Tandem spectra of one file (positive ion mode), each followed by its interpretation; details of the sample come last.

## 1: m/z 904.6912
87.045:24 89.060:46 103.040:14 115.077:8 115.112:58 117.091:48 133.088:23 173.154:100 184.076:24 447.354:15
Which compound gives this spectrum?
Best ion formula, uncertain: C46H98NO15+. Elutes at 357 s.
Fragment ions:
87.045 C4H7O2+
89.060 C4H9O2+
115.112 C7H15O+
117.091 C6H13O2+
173.154 C10H21O2+
184.076 C12H10NO+

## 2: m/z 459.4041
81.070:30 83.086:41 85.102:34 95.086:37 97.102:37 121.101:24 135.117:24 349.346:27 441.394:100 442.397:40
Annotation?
Tentatively the lipid MG 24:0;O (C27H54O5, [M+H]+). Elutes at 357 s.
Fragment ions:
81.070 C6H9+
83.086 C6H11+
85.102 C6H13+
95.086 C7H11+
97.102 C7H13+
121.101 C9H13+
135.117 C10H15+
349.346 C24H45O+
441.394 C27H53O4+

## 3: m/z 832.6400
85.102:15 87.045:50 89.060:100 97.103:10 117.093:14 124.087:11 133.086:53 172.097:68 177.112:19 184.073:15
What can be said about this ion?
Best ion formula, uncertain: C42H90NO14+. Elutes at 358 s.
Fragment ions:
85.102 C6H13+
87.045 C4H7O2+
89.060 C4H9O2+
133.086 C6H13O3+
172.097 C8H14NO3+
177.112 C8H17O4+
184.073 C9H12O4+•

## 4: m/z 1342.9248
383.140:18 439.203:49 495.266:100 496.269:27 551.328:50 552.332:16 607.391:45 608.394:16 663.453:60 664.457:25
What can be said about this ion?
Best ion formula, uncertain: C84H130NO8P2+. Another ion of the same compound would help confirm this. Much of the strong signal is not assigned to this ion. Elutes at 359 s.

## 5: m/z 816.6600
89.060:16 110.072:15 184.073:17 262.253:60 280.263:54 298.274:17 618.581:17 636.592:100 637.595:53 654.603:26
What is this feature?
Ion C46H90NO10+, likely [M+H]+ of C46H89NO10; structure open. Elutes at 359 s.
Fragment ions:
184.073 C9H12O4+•
262.253 C18H32N+
280.263 C18H34NO+
298.274 C18H36NO2+
618.581 C40H76NO3+
636.592 C40H78NO4+
637.595 C44H77O2+
654.603 C40H80NO5+

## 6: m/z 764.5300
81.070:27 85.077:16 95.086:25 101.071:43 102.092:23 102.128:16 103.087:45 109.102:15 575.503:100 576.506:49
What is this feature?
Small ions: 109.102 C8H13+, 103.087 C4H11N2O+, 102.128 C6H16N+, 102.092 C5H12NO+, 101.071 C4H9N2O+, 95.086 C7H11+, 85.077 C4H9N2+, 81.070 C6H9+. No formula scored well. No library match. Elutes at 360 s.

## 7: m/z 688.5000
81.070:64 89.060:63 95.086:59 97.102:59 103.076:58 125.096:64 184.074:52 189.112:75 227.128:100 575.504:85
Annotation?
Small ions: 125.096 C8H13O+, 103.076 C5H11O2+, 97.102 C7H13+, 95.086 C7H11+, 89.060 C4H9O2+, 81.070 C6H9+. Commonly read as 89.060 (polyethylene glycol unit), though other structures fit. No formula scored well. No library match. Elutes at 360 s.

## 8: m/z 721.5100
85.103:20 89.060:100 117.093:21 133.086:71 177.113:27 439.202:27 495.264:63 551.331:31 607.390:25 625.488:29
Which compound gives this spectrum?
Best ion formula, uncertain: C38H73O12+. Elutes at 360 s.

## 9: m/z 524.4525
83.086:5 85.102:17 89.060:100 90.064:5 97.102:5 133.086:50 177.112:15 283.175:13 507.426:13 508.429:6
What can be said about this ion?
Tentatively CCCCCCCCCCCCCCCCOCCOCCOCCOCCOCCOCCO or a related isomer (C28H58O7, [M+NH4]+). Class: Organooxygen compounds. Elutes at 360 s.
Possible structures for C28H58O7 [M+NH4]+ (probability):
CCCCCCCCCCCCCCCCOCCOCCOCCOCCOCCOCCO 57%
other 43%
Fragment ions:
83.086 C6H11+
85.102 C6H13+
97.102 C7H13+
283.175 C12H27O7+
507.426 C28H59O7+

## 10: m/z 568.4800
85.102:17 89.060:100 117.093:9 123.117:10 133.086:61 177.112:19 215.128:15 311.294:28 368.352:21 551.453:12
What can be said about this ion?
Tentatively CCCCCCCCCCCCCCCCOCCOCCOCCOCCOCCOCCOCCO or a related isomer (C30H62O8, [M+NH4]+). Elutes at 360 s.
Possible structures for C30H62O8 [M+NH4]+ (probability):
CCCCCCCCCCCCCCCCOCCOCCOCCOCCOCCOCCOCCO 66%
other 34%
Fragment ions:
85.102 C6H13+
123.117 C9H15+
215.128 C11H19O4+
311.294 C20H39O2+
551.453 C30H63O8+

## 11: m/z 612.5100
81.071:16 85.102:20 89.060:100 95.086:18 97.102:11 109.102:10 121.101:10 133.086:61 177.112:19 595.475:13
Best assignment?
Small ions: 133.086 C6H13O3+, 121.101 C9H13+, 109.102 C8H13+, 97.102 C7H13+, 95.086 C7H11+, 89.060 C4H9O2+, 85.102 C6H13+, 81.071 C6H9+. Commonly read as 133.086 (polyethylene glycol unit), 89.060 (polyethylene glycol unit), though other structures fit. No formula scored well. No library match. Elutes at 361 s.

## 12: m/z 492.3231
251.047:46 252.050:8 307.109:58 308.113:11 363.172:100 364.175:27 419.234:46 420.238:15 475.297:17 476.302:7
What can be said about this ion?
Tentatively bis(2,4-ditert-butylphenyl) hydrogen phosphate, CC(C)(C)c1ccc(OP(=O)(O)Oc2ccc(C(C)(C)C)cc2C(C)(C)C)c(C(C)(C)C)c1 (C28H43O4P, [M+NH4]+). Elutes at 364 s.
Possible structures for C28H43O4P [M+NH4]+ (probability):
bis(2,4-ditert-butylphenyl) hydrogen phosphate, CC(C)(C)c1ccc(OP(=O)(O)Oc2ccc(C(C)(C)C)cc2C(C)(C)C)c(C(C)(C)C)c1 64%
bis(2,6-ditert-butylphenyl) hydrogen phosphate, CC(C)(C)c1cccc(C(C)(C)C)c1OP(=O)(O)Oc1c(C(C)(C)C)cccc1C(C)(C)C 4%
bis(3,5-ditert-butylphenyl) hydrogen phosphate, CC(C)(C)c1cc(OP(=O)(O)Oc2cc(C(C)(C)C)cc(C(C)(C)C)c2)cc(C(C)(C)C)c1 3%
other 29%
Fragment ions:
251.047 C12H12O4P+
307.109 C16H20O4P+
363.172 C20H28O4P+
419.234 C24H36O4P+
475.297 C28H44O4P+

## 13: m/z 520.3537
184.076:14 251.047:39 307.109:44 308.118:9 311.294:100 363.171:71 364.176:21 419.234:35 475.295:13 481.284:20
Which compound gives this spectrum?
Precursor loses C2H7N to 475.295. Formula candidates: C32H46N3O3+ (score 0.25, explains 67%). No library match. Elutes at 364 s.

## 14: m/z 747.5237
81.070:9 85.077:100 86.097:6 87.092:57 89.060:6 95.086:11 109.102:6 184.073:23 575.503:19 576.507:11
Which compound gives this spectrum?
Small ions: 109.102 C8H13+, 95.086 C7H11+, 89.060 C4H9O2+, 87.092 C4H11N2+, 86.097 C5H12N+, 85.077 C4H9N2+, 81.070 C6H9+. No formula scored well. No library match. Elutes at 365 s.

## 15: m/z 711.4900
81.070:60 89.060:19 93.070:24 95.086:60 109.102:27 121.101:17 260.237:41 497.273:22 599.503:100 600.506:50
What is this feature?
Small ions: 121.101 C9H13+, 109.102 C8H13+, 95.086 C7H11+, 93.070 C7H9+, 89.060 C4H9O2+, 81.070 C6H9+. Commonly read as 89.060 (polyethylene glycol unit), though other structures fit. No formula scored well. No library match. Elutes at 365 s.

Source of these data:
Organism: Zea mays
Instrument: Q-Exactive
Study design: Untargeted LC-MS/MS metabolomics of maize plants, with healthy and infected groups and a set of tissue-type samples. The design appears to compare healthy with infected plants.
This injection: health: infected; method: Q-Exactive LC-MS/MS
Study: 3D-Maize I
Accession: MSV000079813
